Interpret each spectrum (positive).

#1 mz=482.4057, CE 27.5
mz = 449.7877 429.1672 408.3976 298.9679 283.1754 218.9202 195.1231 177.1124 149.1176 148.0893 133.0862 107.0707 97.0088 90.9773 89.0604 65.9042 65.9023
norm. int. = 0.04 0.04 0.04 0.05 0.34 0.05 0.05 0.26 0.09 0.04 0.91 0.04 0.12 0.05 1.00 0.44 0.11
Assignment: Ion C25H56NO7+, likely [M+NH4]+ of C25H52O7; structure open. Class: Organooxygen compounds. It comes off at 8.7 min.
Candidates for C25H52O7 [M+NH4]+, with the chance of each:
CCCCCCCCCCCCCOCCOCCOCCOCCOCCOCCO (27%)
CCCCCCCCCCCC(C)OCCOCCOCCOCCOCCOCCO (in silico) (8%)
not listed (65%)

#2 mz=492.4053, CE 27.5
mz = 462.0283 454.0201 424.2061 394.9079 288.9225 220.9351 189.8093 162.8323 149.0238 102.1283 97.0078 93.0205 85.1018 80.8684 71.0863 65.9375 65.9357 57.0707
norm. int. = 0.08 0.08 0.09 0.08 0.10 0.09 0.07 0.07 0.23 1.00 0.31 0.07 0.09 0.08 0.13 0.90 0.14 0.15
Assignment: Ion formula probably C30H54NO4+. It comes off at 8.7 min.

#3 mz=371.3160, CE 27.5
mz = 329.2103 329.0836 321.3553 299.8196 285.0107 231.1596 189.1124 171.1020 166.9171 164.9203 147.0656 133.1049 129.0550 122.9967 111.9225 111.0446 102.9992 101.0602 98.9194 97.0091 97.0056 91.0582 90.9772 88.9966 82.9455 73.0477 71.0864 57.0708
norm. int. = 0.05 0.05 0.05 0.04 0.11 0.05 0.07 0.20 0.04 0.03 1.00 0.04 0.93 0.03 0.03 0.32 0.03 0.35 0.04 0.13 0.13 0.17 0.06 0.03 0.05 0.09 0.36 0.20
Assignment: [M+H]+ of C22H42O4; best candidate, uncertain: Di(2-ethylhexyl) adipate, CCCCC(CC)COC(=O)CCCCC(=O)OCC(CC)CCCC. Class: Fatty Acyls. It comes off at 8.6 min.
Candidates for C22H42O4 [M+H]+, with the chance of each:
Di(2-ethylhexyl) adipate, CCCCC(CC)COC(=O)CCCCC(=O)OCC(CC)CCCC (66%)
Dioctyl adipate, CCCCCCCCOC(=O)CCCCC(=O)OCCCCCCCC (8%)
not listed (26%)

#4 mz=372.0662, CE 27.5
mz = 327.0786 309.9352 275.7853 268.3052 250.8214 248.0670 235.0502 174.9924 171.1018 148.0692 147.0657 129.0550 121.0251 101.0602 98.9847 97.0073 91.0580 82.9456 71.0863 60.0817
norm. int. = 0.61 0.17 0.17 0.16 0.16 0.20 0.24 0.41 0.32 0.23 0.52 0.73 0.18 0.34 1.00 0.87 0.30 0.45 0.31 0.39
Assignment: By mass alone: 171.1018 C9H15O3+, 147.0657 C6H11O4+, 129.0550 C6H9O3+, 101.0602 C5H9O2+. The spectrum may be mixed. It comes off at 8.7 min.

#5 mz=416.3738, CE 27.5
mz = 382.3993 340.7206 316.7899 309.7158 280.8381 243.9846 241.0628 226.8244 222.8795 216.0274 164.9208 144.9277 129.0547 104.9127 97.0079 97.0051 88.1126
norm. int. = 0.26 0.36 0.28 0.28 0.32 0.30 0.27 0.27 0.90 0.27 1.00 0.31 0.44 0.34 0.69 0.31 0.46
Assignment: Ion formula probably C24H50NO4+. Much of the strong signal is not assigned to this ion. It comes off at 8.8 min.

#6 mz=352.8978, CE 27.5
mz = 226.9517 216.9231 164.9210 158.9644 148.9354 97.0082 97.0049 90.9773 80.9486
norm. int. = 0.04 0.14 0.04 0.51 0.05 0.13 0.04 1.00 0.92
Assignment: Reads as inorganic or metal-containing ion. It comes off at 8.7 min.

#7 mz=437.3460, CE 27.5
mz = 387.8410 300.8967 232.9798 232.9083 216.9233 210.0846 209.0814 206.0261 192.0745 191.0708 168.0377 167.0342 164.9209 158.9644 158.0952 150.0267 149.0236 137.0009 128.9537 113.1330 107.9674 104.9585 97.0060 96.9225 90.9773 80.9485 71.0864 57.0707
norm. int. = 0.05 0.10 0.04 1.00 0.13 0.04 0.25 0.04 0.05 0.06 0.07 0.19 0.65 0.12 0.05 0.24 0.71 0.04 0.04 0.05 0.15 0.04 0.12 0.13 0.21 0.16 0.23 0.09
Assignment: The ion is C26H46NO4+. The selected precursor is its M+1 isotope peak. It comes off at 8.7 min.

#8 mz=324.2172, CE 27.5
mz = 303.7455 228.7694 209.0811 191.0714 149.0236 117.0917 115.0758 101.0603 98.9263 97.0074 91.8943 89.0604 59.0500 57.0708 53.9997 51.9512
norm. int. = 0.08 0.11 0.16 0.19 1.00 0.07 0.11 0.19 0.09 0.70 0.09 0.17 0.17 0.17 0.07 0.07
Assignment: Peaks explained: 149.0236 C8H5O3+, 101.0603 C5H9O2+. Ion C18H30NO4+, likely [M+NH4]+ of C18H26O4; structure open. Class: Benzene and substituted derivatives. It comes off at 8.7 min.
Candidates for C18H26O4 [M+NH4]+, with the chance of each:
2-O-heptyl 1-O-propyl benzene-1,2-dicarboxylate, CCCCCCCOC(=O)c1ccccc1C(=O)OCCC (16%)
CCCOC(=O)c1ccccc1C(=O)OC(C(C)C)C(C)C (6%)
4-O-heptyl 1-O-propyl benzene-1,4-dicarboxylate, CCCCCCCOC(=O)c1ccc(C(=O)OCCC)cc1 (5%)
3-O-heptyl 1-O-propyl benzene-1,3-dicarboxylate, CCCCCCCOC(=O)c1cccc(C(=O)OCCC)c1 (3%)
not listed (70%)

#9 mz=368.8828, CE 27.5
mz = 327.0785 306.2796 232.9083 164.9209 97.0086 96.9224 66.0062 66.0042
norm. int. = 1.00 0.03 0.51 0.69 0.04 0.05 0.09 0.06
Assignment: Reads as inorganic or metal-containing ion. The spectrum may be mixed. It comes off at 8.7 min.

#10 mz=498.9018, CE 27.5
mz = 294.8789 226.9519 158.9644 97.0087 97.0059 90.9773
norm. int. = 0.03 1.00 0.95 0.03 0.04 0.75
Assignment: Reads as salt cluster ion (C7H3O10F6Na6+). It comes off at 8.7 min.

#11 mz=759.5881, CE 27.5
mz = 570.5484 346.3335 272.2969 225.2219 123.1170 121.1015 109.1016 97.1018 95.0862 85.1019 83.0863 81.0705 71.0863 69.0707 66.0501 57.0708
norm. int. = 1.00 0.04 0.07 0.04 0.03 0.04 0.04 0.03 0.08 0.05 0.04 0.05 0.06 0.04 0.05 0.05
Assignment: By mass alone: 95.0862 C7H11+. Ranked ion formulas (unconfirmed): C45H79N2O7+ (57% of fragment height). It comes off at 8.7 min.

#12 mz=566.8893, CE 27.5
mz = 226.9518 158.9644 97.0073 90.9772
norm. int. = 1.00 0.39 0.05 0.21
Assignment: Reads as inorganic or metal-containing ion. It comes off at 8.7 min.

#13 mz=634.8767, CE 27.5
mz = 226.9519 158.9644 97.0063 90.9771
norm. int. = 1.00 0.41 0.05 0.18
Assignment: Reads as inorganic or metal-containing ion. It comes off at 8.6 min.

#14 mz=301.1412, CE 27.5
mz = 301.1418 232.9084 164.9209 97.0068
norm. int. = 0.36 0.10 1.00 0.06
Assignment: The ion is C16H22NaO4+. This ion alone may not settle the call. Much of the strong signal is not assigned to this ion. It comes off at 8.7 min.

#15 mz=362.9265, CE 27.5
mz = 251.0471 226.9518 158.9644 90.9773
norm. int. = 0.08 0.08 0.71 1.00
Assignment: Reads as salt cluster ion (C5H5O10Na6+). It comes off at 8.8 min.

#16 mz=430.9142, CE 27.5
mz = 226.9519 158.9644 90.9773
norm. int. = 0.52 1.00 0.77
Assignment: Reads as salt cluster ion (C6H6O12Na7+). It comes off at 8.8 min.

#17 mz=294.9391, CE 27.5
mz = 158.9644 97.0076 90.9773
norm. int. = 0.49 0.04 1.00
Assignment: Reads as inorganic or metal-containing ion. It comes off at 8.8 min.

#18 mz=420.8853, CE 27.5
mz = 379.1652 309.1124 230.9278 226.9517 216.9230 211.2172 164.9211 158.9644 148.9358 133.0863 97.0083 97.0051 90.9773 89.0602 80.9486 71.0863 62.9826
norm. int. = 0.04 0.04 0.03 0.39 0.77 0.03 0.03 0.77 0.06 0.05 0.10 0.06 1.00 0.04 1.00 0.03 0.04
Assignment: Reads as inorganic or metal-containing ion. It comes off at 8.8 min.

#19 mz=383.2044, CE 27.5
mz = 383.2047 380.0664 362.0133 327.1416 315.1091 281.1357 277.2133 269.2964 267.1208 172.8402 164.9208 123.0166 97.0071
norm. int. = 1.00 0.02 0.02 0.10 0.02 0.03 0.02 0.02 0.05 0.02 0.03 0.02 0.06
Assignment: Neutral losses: C4H8 to 327.1416. The ion is C18H32NaO7+. This scan alone may not settle the call. It comes off at 8.7 min.

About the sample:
Organism or sample type: Homo sapiens
MS platform: Thermo Q Exactive Orbitrap
Run details: material: Adipocyte spheroids; extract: ACN phase; treatment: adipogenic differentiation cocktail; strain: TERT-hWA; method: ACN phase; reversed phase C18; positive mode; time: day 6
Project: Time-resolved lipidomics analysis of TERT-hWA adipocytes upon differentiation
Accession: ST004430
